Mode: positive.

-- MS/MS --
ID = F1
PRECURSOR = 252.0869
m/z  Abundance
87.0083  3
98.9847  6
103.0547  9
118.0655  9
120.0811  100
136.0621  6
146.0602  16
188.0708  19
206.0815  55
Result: Likely n-carboxyacetyl-d-phenylalanine, O=C(O)CC(=O)NC(Cc1ccccc1)C(=O)O (C12H13NO5, [M+H]+). Estimated probability 0.75. CE 27.5.
Peak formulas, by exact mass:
- 103.0547: C8H7+ (C4H7NO5 lost)
- 118.0655: C8H8N+ (C4H6O5 lost)
- 120.0811: C8H10N+ phenylalanine immonium
- 146.0602: C9H8NO+ (C3H6O4 lost)
- 188.0708: C11H10NO2+ (CH2O2 + H2O lost)
- 206.0815: C11H12NO3+ (CH2O2 lost)
Structure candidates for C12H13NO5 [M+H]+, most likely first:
- n-carboxyacetyl-d-phenylalanine, O=C(O)CC(=O)NC(Cc1ccccc1)C(=O)O 0.75
- not listed 0.25

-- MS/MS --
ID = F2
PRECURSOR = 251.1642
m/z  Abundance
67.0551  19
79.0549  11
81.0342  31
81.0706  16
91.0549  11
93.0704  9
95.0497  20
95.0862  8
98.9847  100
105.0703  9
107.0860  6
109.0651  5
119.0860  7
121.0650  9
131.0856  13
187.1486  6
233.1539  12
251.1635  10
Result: Composition C15H23O3+; not identified further. Estimated probability 1.00. CE 27.5.
Peak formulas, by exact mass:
- 67.0551: C5H7+ (C10H16O3 lost)
- 79.0549: C6H7+ (C9H16O3 lost)
- 81.0342: C5H5O+ (C10H18O2 lost)
- 81.0706: C6H9+ (C9H14O3 lost)
- 91.0549: C7H7+ (C8H16O3 lost)
- 93.0704: C7H9+ (C8H14O3 lost)
- 95.0497: C6H7O+ (C9H16O2 lost)
- 95.0862: C7H11+ (C8H12O3 lost)
- 105.0703: C8H9+ (C7H14O3 lost)
- 107.0860: C8H11+ (C7H12O3 lost)
- 109.0651: C7H9O+ (C8H14O2 lost)
- 119.0860: C9H11+ (C6H12O3 lost)
- 121.0650: C8H9O+ (C7H14O2 lost)
- 131.0856: C10H11+ (C5H12O3 lost)
- 187.1486: C14H19+ (CH2O2 + H2O lost)
- 233.1539: C15H21O2+ (H2O lost)
- 251.1635: precursor

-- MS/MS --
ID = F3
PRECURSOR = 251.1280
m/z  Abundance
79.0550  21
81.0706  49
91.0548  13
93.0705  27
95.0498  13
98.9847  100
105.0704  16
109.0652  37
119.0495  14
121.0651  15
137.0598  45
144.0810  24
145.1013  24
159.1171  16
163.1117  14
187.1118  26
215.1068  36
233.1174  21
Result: Composition C14H19O4+; not identified further. Estimated probability 1.00. CE 27.5.
Peak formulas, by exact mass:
- 79.0550: C6H7+ (C8H12O4 lost)
- 81.0706: C6H9+ (C8H10O4 lost)
- 91.0548: C7H7+ (C7H12O4 lost)
- 93.0705: C7H9+ (C7H10O4 lost)
- 95.0498: C6H7O+ (C8H12O3 lost)
- 105.0704: C8H9+ (C6H10O4 lost)
- 109.0652: C7H9O+ (C7H10O3 lost)
- 119.0495: C8H7O+ (C6H12O3 lost)
- 121.0651: C8H9O+ (C6H10O3 lost)
- 137.0598: C8H9O2+ (C6H10O2 lost)
- 145.1013: C11H13+ (C3H6O4 lost)
- 159.1171: C12H15+ (C2H4O4 lost)
- 163.1117: C11H15O+ (C3H4O3 lost)
- 187.1118: C13H15O+ (CH2O2 + H2O lost)
- 215.1068: C14H15O2+ (2 H2O lost)
- 233.1174: C14H17O3+ (H2O lost)

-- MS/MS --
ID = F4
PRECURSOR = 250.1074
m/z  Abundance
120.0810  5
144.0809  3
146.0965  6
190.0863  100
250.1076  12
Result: C13H16NO4+; most likely C13H15NO4 as [M+H]+. No structure assigned. Estimated probability 0.71. CE 27.5.
Peak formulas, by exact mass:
- 120.0810: C8H10N+ (C5H6O4 lost)
- 146.0965: C10H12N+ (C3H4O4 lost)
- 190.0863: C11H12NO2+ (C2H4O2 lost)
- 250.1076: precursor

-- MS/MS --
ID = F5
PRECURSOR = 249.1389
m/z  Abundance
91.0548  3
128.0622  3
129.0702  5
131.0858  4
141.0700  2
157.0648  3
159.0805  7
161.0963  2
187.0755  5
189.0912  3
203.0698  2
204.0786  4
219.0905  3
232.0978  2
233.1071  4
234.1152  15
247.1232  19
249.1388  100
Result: Ion formula probably C17H17N2+. CE 27.5.

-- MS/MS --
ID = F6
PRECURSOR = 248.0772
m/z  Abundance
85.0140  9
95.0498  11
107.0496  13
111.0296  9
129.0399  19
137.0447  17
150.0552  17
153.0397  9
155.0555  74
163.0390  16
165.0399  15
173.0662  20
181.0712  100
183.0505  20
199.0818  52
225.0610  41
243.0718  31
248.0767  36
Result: Not annotated. CE 27.5.

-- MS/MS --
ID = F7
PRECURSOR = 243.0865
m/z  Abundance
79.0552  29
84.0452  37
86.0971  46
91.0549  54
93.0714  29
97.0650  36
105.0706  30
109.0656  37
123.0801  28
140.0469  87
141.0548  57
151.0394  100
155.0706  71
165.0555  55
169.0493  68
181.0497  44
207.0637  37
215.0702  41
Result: Fragments with one fitting formula: 155.0706 C8H11O3+, 141.0548 C7H9O3+, 109.0656 C7H9O+, 105.0706 C8H9+, 97.0650 C6H9O+, 91.0549 C7H7+, 84.0452 C4H6NO+. Often a marker: 91.0549 (benzyl or tropylium), 84.0452 (glutamate or glutamine fragment); isomers are possible. CE 27.5.

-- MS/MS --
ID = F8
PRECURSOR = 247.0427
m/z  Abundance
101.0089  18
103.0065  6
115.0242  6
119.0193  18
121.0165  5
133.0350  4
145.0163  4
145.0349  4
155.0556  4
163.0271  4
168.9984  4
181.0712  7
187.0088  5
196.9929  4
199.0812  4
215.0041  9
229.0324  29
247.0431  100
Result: C7H12NaO8+; most likely C7H12O8 as [M+Na]+. No structure assigned. CE 27.5.

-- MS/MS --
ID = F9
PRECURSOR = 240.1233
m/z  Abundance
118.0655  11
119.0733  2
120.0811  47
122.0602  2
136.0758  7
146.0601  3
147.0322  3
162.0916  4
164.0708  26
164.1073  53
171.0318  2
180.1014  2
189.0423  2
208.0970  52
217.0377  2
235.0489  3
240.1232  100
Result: C12H18NO4+; most likely C12H17NO4 as [M+H]+. No structure assigned. Estimated probability 0.74. CE 27.5.
Peak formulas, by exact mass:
- 118.0655: C8H8N+ (C4H10O4 lost)
- 120.0811: C8H10N+ (C4H8O4 lost)
- 136.0758: C8H10NO+ (C4H8O3 lost)
- 146.0601: C9H8NO+ (C3H10O3 lost)
- 162.0916: C10H12NO+ (C2H6O3 lost)
- 164.0708: C9H10NO2+ (C3H8O2 lost)
- 164.1073: C10H14NO+ (C2H4O3 lost)
- 180.1014: C10H14NO2+ (C2H4O2 lost)
- 208.0970: C11H14NO3+ (CH4O lost)
- 240.1232: precursor

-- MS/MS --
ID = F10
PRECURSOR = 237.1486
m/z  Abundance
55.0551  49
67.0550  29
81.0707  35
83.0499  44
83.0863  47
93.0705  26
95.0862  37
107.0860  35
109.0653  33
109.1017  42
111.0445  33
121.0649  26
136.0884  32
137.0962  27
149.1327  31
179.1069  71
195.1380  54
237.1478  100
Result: C14H21O3+; most likely C14H20O3 as [M+H]+. No structure assigned. Estimated probability 0.76. CE 27.5.
Peak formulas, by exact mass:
- 55.0551: C4H7+ (C10H14O3 lost)
- 67.0550: C5H7+ (C9H14O3 lost)
- 81.0707: C6H9+ (C8H12O3 lost)
- 83.0499: C5H7O+ (C9H14O2 lost)
- 83.0863: C6H11+ (C8H10O3 lost)
- 93.0705: C7H9+ (C7H12O3 lost)
- 95.0862: C7H11+ (C7H10O3 lost)
- 107.0860: C8H11+ (C6H10O3 lost)
- 109.0653: C7H9O+ (C7H12O2 lost)
- 109.1017: C8H13+ (C6H8O3 lost)
- 111.0445: C6H7O2+ (C8H14O lost)
- 121.0649: C8H9O+ (C6H12O2 lost)
- 136.0884: C9H12O+•
- 137.0962: C9H13O+ (C5H8O2 lost)
- 149.1327: C11H17+ (C3H4O3 lost)
- 179.1069: C11H15O2+ (C3H6O lost)
- 195.1380: C12H19O2+ (C2H2O lost)
- 237.1478: precursor

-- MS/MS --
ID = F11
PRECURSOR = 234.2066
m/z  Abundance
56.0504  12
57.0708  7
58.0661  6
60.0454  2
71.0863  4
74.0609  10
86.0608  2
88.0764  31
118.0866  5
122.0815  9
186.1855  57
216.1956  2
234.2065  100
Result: Tentatively N,N-bis(2-hydroxyethyl)octan-1-amine oxide, CCCCCCCC[N+]([O-])(CCO)CCO (C12H27NO3, [M+H]+). Estimated probability 0.53. CE 27.5.
Peak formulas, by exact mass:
- 56.0504: C3H6N+ (C9H22O3 lost)
- 57.0708: C4H9+ (C8H19NO3 lost)
- 58.0661: C3H8N+ (C9H20O3 lost)
- 71.0863: C5H11+ (C7H17NO3 lost)
- 74.0609: C3H8NO+ (C9H20O2 lost)
- 88.0764: C4H10NO+ (C8H18O2 lost)
- 118.0866: C5H12NO2+ (C7H16O lost)
- 122.0815: C4H12NO3+ (C8H16 lost)
- 186.1855: C11H24NO+ (CH4O2 lost)
- 234.2065: precursor
Structure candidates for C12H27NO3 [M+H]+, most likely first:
- N,N-bis(2-hydroxyethyl)octan-1-amine oxide, CCCCCCCC[N+]([O-])(CCO)CCO 0.53
- CCCCC(CC)C[N+]([O-])(CCO)CCO (in silico) 0.03
- not listed 0.44

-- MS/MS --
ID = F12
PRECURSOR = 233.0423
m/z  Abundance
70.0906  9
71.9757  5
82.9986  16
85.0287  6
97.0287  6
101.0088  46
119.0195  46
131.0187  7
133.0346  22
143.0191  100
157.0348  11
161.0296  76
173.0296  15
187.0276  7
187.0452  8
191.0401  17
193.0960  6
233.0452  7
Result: Fragments with one fitting formula: 97.0287 C5H5O2+, 85.0287 C4H5O2+. CE 27.5.

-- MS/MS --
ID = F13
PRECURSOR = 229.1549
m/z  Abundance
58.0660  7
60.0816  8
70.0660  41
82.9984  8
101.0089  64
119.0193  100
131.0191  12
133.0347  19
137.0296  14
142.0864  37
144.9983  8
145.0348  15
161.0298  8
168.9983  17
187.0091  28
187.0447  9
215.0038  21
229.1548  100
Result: Ion formula probably C11H21N2O3+. This spectrum alone may not be enough to confirm it. Much of the strong signal is not assigned to this ion. CE 27.5.

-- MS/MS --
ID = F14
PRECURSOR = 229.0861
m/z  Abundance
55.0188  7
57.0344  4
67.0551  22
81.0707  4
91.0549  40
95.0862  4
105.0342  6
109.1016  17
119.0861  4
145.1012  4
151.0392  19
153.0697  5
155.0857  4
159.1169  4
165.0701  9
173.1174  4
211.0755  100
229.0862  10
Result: Tentatively 5-benzyl-2-hydroxybenzoic acid, O=C(O)c1cc(Cc2ccccc2)ccc1O or a related isomer (C14H12O3, [M+H]+). Estimated probability 0.50. CE 27.5.
Peak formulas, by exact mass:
- 55.0188: C3H3O+ (C11H10O2 lost)
- 57.0344: C3H5O+ (C11H8O2 lost)
- 67.0551: C5H7+ (C9H6O3 lost)
- 81.0707: C6H9+ (C8H4O3 lost)
- 91.0549: C7H7+ (C7H6O3 lost)
- 105.0342: C7H5O+ (C7H8O2 lost)
- 145.1012: C11H13+ (C3O3 lost)
- 151.0392: C8H7O3+ (C6H6 lost)
- 153.0697: C12H9+ (C2H4O3 lost)
- 155.0857: C12H11+ (C2H2O3 lost)
- 165.0701: C13H9+ (CH2O2 + H2O lost)
- 211.0755: C14H11O2+ (H2O lost)
- 229.0862: precursor
Structure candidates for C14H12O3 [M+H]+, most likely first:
- 5-benzyl-2-hydroxybenzoic acid, O=C(O)c1cc(Cc2ccccc2)ccc1O 0.38
- not listed 0.62

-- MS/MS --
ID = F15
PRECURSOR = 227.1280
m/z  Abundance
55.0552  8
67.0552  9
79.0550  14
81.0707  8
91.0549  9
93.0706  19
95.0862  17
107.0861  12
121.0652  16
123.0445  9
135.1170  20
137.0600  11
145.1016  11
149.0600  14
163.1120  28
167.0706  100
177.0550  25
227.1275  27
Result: C12H19O4+; most likely C12H18O4 as [M+H]+. No structure assigned. Estimated probability 0.84. CE 27.5.
Peak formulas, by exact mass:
- 55.0552: C4H7+ (C8H12O4 lost)
- 67.0552: C5H7+ (C7H12O4 lost)
- 79.0550: C6H7+ (C6H12O4 lost)
- 81.0707: C6H9+ (C6H10O4 lost)
- 91.0549: C7H7+ (C5H12O4 lost)
- 93.0706: C7H9+ (C5H10O4 lost)
- 95.0862: C7H11+ (C5H8O4 lost)
- 107.0861: C8H11+ (C4H8O4 lost)
- 121.0652: C8H9O+ (C4H10O3 lost)
- 123.0445: C7H7O2+ (C5H12O2 lost)
- 135.1170: C10H15+ (C2H4O4 lost)
- 137.0600: C8H9O2+ (C4H10O2 lost)
- 145.1016: C11H13+ (CH6O4 lost)
- 149.0600: C9H9O2+ (C3H10O2 lost)
- 163.1120: C11H15O+ (CH2O2 + H2O lost)
- 167.0706: C9H11O3+ (C3H8O lost)
- 227.1275: precursor

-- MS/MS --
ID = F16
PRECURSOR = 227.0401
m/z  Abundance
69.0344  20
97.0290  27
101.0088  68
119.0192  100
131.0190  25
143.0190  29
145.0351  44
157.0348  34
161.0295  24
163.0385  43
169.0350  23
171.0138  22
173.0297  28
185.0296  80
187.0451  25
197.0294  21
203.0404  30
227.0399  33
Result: Mass differences fit CH2O to 197.0294, C2H2O to 185.0296. CE 27.5.

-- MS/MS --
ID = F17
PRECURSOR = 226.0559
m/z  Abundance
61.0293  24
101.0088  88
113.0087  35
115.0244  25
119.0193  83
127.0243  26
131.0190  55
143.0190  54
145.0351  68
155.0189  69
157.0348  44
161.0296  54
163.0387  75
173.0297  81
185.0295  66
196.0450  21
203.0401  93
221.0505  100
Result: Mass differences fit CH2O to 196.0450. CE 27.5.

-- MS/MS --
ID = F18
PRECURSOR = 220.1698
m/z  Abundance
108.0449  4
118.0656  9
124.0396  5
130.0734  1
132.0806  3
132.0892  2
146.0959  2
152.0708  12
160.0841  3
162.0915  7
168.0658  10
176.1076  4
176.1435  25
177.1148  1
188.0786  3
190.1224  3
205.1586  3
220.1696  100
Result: C14H22NO+; most likely C14H21NO as [M+H]+. No structure assigned. Estimated probability 0.81. CE 27.5.
Peak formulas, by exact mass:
- 108.0449: C6H6NO+ (C8H16 lost)
- 118.0656: C8H8N+ (C6H14O lost)
- 132.0806: C9H10N+ (C5H12O lost)
- 146.0959: C10H12N+ (C4H10O lost)
- 162.0915: C10H12NO+ (C4H10 lost)
- 176.1076: C11H14NO+ (C3H8 lost)
- 176.1435: C12H18N+ (C2H4O lost)
- 190.1224: C12H16NO+ (C2H6 lost)
- 220.1696: precursor

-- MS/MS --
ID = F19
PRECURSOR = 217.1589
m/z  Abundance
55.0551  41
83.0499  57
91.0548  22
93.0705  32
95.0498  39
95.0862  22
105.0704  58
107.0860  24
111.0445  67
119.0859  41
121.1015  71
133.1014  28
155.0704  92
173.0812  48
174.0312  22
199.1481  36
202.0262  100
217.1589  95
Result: Composition C15H21O+; not identified further. Estimated probability 1.00. CE 27.5.
Peak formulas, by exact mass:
- 55.0551: C4H7+ (C11H14O lost)
- 83.0499: C5H7O+ (C10H14 lost)
- 91.0548: C7H7+ (C8H14O lost)
- 93.0705: C7H9+ (C8H12O lost)
- 95.0498: C6H7O+ (C9H14 lost)
- 95.0862: C7H11+ (C8H10O lost)
- 105.0704: C8H9+ (C7H12O lost)
- 107.0860: C8H11+ (C7H10O lost)
- 119.0859: C9H11+ (C6H10O lost)
- 121.1015: C9H13+ (C6H8O lost)
- 133.1014: C10H13+ (C5H8O lost)
- 199.1481: C15H19+ (H2O lost)
- 217.1589: precursor

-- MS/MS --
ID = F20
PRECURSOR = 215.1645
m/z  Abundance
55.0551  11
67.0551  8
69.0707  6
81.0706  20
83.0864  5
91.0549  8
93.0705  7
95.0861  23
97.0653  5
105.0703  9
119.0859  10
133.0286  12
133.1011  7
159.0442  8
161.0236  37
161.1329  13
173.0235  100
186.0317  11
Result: C12H23O3+; most likely C12H22O3 as [M+H]+. No structure assigned. Much of the strong signal is not assigned to this ion. CE 27.5.

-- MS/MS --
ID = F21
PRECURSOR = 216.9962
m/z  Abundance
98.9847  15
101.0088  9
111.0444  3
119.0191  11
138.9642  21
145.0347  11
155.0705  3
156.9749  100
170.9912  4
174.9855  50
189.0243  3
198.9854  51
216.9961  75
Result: Mass differences fit H2O to 198.9854, C2H2O to 174.9855, C2H4O2 to 156.9749, H3PO4 to 119.0191. Ranked ion formulas (unconfirmed): C5H6NaO8+ (score 0.41, explains 55%). CE 27.5.

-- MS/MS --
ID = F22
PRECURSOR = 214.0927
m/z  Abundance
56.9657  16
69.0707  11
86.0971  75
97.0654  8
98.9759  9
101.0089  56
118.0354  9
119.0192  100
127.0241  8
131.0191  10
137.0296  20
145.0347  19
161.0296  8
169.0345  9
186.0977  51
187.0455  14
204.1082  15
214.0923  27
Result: Mass differences fit CO to 186.0977. CE 27.5.

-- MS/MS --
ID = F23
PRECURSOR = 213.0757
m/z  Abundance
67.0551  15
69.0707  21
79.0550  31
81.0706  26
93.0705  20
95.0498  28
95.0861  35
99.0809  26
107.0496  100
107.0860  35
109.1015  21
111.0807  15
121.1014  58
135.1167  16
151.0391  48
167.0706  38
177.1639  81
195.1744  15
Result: C10H13O5+; most likely C10H12O5 as [M+H]+. No structure assigned. Estimated probability 0.90. CE 27.5.
Peak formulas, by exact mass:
- 67.0551: C5H7+ (C5H6O5 lost)
- 69.0707: C5H9+ (C5H4O5 lost)
- 79.0550: C6H7+ (C4H6O5 lost)
- 81.0706: C6H9+ (C4H4O5 lost)
- 93.0705: C7H9+ (C3H4O5 lost)
- 95.0498: C6H7O+ (C4H6O4 lost)
- 95.0861: C7H11+ (C3H2O5 lost)
- 99.0809: C6H11O+ (C4H2O4 lost)
- 107.0496: C7H7O+ (C3H6O4 lost)
- 107.0860: C8H11+ (C2H2O5 lost)
- 111.0807: C7H11O+ (C3H2O4 lost)
- 151.0391: C8H7O3+ (C2H6O2 lost)
- 167.0706: C9H11O3+ (CH2O2 lost)

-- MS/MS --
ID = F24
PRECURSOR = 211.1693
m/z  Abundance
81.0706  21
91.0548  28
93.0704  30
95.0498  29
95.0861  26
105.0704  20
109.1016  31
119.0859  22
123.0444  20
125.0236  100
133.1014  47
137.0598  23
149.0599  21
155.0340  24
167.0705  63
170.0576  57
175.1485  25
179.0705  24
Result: C13H23O2+; most likely C13H22O2 as [M+H]+. No structure assigned. Much of the strong signal is not assigned to this ion. CE 27.5.

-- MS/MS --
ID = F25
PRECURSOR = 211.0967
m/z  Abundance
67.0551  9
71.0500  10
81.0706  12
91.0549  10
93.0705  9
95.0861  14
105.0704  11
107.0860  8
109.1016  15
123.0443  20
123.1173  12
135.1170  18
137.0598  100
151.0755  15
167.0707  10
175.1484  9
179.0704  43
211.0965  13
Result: Ion formula probably C11H15O4+. This spectrum alone may not be enough to confirm it. Estimated probability 0.81. CE 27.5.
Peak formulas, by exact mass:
- 67.0551: C5H7+ (C6H8O4 lost)
- 71.0500: C4H7O+ (C7H8O3 lost)
- 81.0706: C6H9+ (C5H6O4 lost)
- 91.0549: C7H7+ (C4H8O4 lost)
- 93.0705: C7H9+ (C4H6O4 lost)
- 95.0861: C7H11+ (C4H4O4 lost)
- 105.0704: C8H9+ (C3H6O4 lost)
- 107.0860: C8H11+ (C3H4O4 lost)
- 109.1016: C8H13+ (C3H2O4 lost)
- 123.0443: C7H7O2+ (C4H8O2 lost)
- 123.1173: C9H15+ (C2O4 lost)
- 137.0598: C8H9O2+ (C3H6O2 lost)
- 151.0755: C9H11O2+ (C2H4O2 lost)
- 167.0707: C9H11O3+ (C2H4O lost)
- 179.0704: C10H11O3+ (CH4O lost)
- 211.0965: precursor

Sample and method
Study organism: Nyssa sinensis
MS platform: Q Exactive
Study: Reference metabolome of Nyssa sinensis, several tissues, redundant spectra removed
